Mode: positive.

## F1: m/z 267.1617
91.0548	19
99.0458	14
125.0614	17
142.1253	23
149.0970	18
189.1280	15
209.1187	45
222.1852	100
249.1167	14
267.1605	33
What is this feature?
Small ions: 91.0548 C7H7+. Often a marker: 91.0548 (benzyl or tropylium); isomers are possible. RT = 181 s

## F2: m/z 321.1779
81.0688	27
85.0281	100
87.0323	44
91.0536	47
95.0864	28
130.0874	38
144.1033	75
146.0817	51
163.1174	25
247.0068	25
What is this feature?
Small ions: 146.0817 C6H12NO3+, 91.0536 C7H7+, 85.0281 C4H5O2+. Often a marker: 91.0536 (benzyl or tropylium); isomers are possible. RT = 202 s

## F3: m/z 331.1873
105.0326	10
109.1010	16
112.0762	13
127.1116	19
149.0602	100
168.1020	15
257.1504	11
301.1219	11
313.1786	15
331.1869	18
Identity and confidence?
Ranked ion formulas (unconfirmed): C15H27N2O6+ 0.92. Top candidate: [M+H]+ of C15H26N2O6. If C15H27N2O6+: fragment formulas: 257.1504 C12H21N2O4+, 168.1020 C9H14NO2+, 149.0602 C9H9O2+, 127.1116 C8H15O+, 112.0762 C6H10NO+, 109.1010 C8H13+, 105.0326 C7H5O+. RT = 182 s

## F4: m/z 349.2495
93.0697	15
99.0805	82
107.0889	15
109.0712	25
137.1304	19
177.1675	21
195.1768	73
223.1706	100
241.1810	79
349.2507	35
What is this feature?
Tentative composition C20H33N2O3+. RT = 197 s

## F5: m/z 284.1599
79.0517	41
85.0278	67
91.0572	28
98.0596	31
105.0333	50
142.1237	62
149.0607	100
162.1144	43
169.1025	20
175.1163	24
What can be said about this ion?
Small ions: 85.0278 C4H5O2+. RT = 197 s

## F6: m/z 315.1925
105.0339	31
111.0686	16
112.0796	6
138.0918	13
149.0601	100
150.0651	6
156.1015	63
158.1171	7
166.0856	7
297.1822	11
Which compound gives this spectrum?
Tentative composition C15H27N2O5+. RT = 181 s.
Peak formulas, by exact mass: 166.0856: C9H12NO2+; 158.1171: C8H16NO2+; 156.1015: C8H14NO2+; 149.0601: C9H9O2+; 138.0918: C8H12NO+; 105.0339: C7H5O+

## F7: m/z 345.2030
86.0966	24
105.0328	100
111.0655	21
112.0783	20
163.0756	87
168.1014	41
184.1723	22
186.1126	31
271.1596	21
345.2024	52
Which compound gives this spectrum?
Small ions: 86.0966 C5H12N+. Often a marker: 86.0966 (leucine or isoleucine immonium); isomers are possible. Ranked ion formulas (unconfirmed): C16H29N2O6+ 0.20. RT = 193 s

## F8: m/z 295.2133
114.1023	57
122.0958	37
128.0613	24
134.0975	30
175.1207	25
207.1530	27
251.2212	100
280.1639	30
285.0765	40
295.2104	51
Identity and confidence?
Small ions: 122.0958 C8H12N+, 114.1023 C5H12N3+. RT = 188 s

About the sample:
Species: Homo sapiens
Instrument: maXis
Extract: ethanol extraction
Recent antibiotic use: <1 month
Clinical group: rotavirus vaccine non-responder
Material: stool
Title: CMI - UVA Fecal Metabolomics 10.11.2018
Keywords: CMI, GNPS, Fecal, Metabolomics
